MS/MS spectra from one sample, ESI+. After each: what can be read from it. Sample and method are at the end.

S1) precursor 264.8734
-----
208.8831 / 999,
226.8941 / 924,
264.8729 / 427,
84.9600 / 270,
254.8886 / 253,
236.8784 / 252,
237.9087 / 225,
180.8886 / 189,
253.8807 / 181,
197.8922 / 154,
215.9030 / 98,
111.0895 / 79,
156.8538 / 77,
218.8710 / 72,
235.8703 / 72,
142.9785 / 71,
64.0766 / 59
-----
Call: Reads as inorganic or metal-containing ion. (p = 0.80). Retention time: 12.1 min.

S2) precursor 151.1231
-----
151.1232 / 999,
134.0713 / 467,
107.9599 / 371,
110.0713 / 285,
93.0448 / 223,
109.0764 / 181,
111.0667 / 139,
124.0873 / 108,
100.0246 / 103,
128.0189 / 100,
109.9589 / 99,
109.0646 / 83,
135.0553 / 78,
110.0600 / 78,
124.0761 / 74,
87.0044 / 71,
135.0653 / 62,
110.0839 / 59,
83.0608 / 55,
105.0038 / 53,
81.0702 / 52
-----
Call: Precursor loses C3H6 to 109.0764, C5H8 to 83.0608. Low-mass fragments fit 109.0764 C6H9N2+, 93.0448 C5H5N2+, 83.0608 C4H7N2+, 81.0702 C6H9+. No formula scored well. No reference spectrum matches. Retention time: 11.9 min.

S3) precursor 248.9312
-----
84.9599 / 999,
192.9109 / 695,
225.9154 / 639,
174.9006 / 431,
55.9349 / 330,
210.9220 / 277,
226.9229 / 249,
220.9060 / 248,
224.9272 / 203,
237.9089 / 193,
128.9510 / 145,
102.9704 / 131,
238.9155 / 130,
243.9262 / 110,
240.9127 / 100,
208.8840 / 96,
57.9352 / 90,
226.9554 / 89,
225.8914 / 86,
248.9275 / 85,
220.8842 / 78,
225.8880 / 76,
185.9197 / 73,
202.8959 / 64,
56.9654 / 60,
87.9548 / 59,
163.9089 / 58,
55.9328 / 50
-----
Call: Reads as inorganic or metal-containing ion. (p = 0.80). Retention time: 12.3 min.

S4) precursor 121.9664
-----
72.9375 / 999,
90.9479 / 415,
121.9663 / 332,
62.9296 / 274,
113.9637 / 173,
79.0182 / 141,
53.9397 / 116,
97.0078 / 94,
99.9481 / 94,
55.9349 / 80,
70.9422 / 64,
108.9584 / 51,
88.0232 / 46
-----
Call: Reads as inorganic or metal-containing ion. (p = 0.80). Retention time: 12.2 min.

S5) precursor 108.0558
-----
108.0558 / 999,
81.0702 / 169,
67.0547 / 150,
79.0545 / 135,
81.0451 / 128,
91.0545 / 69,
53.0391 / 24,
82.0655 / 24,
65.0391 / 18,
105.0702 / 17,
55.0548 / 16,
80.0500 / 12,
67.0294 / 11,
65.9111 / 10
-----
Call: Tentative composition C5H6N3+. Retention time: 10.8 min.

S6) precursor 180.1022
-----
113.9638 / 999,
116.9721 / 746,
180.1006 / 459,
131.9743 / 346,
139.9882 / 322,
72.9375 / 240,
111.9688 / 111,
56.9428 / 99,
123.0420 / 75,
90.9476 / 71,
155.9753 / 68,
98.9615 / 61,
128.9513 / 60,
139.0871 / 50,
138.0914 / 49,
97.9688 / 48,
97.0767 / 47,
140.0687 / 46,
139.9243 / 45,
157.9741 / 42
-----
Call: Tentative composition C10H14NO2+. Much of the strong signal is not assigned to this ion. Retention time: 11.9 min.

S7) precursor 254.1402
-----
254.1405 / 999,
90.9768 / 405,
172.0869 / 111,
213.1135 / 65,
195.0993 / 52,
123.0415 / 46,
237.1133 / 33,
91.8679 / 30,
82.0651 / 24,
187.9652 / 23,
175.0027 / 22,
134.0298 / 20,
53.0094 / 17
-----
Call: Low-mass fragments fit 172.0869 C10H10N3+, 82.0651 C5H8N+. No formula scored well. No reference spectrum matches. Retention time: 11.8 min.

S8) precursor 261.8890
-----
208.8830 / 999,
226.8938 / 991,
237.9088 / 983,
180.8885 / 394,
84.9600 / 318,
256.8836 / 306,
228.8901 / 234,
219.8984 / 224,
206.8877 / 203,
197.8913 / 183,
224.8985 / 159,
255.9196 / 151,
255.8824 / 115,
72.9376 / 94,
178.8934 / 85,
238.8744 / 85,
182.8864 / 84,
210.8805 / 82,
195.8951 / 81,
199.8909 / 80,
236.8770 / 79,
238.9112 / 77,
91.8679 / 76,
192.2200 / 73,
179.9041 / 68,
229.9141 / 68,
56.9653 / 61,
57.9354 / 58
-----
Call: Reads as inorganic or metal-containing ion. (p = 0.80). Retention time: 12.2 min.

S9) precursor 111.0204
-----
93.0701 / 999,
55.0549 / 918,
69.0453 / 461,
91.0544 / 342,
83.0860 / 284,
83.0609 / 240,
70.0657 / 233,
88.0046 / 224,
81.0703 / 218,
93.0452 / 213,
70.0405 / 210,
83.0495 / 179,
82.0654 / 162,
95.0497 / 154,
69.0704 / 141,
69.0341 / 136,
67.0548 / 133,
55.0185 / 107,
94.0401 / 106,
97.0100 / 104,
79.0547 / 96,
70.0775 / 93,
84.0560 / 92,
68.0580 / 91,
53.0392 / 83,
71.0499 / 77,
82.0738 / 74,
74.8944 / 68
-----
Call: No formula scored well. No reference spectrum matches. Retention time: 11.2 min.

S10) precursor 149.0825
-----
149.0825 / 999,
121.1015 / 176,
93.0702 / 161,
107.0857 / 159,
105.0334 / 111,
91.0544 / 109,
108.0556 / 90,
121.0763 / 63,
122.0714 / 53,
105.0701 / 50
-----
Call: Tentative composition C7H9N4+. Retention time: 10.2 min.

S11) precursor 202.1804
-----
202.1803 / 999 "C11H24NO2+ (precursor)",
102.0913 / 500 "C5H12NO+",
62.0605 / 152 "C2H8NO+",
91.8703 / 41,
56.9818 / 34
-----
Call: [M+H]+ of C11H23NO2, probably 4-Hydroxy-1-(2-hydroxyethyl)-2,2,6,6-tetramethylpiperidine, CC1(C)CC(O)CC(C)(C)N1CCO. (p = 0.80). Retention time: 11.7 min.
Candidates for C11H23NO2 [M+H]+, with the chance of each: 4-Hydroxy-1-(2-hydroxyethyl)-2,2,6,6-tetramethylpiperidine, CC1(C)CC(O)CC(C)(C)N1CCO 80%; 1-(methoxymethyl)-2,2,6,6-tetramethylpiperidin-4-ol, COCN1C(C)(C)CC(O)CC1(C)C 3%; something else 17%

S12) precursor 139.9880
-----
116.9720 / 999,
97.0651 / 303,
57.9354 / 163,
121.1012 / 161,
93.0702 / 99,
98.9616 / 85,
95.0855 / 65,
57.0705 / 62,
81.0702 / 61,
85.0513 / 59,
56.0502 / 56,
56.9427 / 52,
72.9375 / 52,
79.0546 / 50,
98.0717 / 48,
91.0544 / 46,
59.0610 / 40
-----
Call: No formula scored well. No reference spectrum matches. Retention time: 11.1 min.

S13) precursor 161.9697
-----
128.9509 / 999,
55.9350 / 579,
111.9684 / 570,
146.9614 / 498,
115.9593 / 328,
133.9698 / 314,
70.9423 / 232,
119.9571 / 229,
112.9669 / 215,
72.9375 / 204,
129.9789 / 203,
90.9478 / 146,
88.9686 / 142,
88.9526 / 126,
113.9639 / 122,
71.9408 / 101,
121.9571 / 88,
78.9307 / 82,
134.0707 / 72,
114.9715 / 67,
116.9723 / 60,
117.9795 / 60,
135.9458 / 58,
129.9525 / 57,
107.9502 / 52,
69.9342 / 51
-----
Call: Reads as inorganic or metal-containing ion. (p = 0.80). Retention time: 12.0 min.

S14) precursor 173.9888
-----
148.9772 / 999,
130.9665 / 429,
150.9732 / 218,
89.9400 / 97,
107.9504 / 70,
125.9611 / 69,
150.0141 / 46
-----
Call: Reads as inorganic or metal-containing ion. (p = 0.80). Retention time: 12.0 min.

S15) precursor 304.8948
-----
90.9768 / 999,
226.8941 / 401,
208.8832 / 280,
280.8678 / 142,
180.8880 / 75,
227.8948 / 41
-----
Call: Reads as inorganic or metal-containing ion. (p = 0.80). Retention time: 11.9 min.

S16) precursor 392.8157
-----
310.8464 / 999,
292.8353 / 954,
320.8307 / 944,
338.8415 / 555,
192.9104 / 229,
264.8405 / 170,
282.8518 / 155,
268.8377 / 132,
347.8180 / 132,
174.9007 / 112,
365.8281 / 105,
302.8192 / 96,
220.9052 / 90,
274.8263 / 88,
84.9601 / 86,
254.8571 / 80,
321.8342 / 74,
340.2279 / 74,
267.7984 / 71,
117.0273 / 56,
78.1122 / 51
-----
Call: Reads as inorganic or metal-containing ion. (p = 0.80). Retention time: 12.0 min.

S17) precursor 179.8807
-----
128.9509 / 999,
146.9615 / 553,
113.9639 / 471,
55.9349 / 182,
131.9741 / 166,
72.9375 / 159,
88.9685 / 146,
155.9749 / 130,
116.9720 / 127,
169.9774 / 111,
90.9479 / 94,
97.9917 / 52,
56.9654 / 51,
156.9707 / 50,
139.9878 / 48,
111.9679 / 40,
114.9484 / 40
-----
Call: Reads as inorganic or metal-containing ion. (p = 0.80). Retention time: 12.1 min.

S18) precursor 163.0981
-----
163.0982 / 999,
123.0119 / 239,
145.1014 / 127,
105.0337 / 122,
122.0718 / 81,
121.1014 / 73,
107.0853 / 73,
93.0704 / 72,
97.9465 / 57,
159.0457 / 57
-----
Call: Low-mass fragments fit 122.0718 C6H8N3+, 121.1014 C9H13+, 107.0853 C8H11+, 93.0704 C7H9+. No formula scored well. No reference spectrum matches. Retention time: 11.7 min.

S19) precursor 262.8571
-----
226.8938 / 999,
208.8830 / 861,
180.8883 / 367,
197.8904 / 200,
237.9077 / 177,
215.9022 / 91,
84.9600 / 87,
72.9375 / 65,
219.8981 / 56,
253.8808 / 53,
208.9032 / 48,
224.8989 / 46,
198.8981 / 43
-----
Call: Reads as inorganic or metal-containing ion. (p = 0.80). Retention time: 12.3 min.

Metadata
Organism: Pseudomonas psychrophila
MS platform: Q Exactive
Preparation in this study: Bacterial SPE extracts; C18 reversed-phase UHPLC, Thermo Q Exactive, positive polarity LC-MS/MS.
Treatment: 3 mM iron added
Method: C18 RP, positive, Q Exactive
Dose: 3 mM
Data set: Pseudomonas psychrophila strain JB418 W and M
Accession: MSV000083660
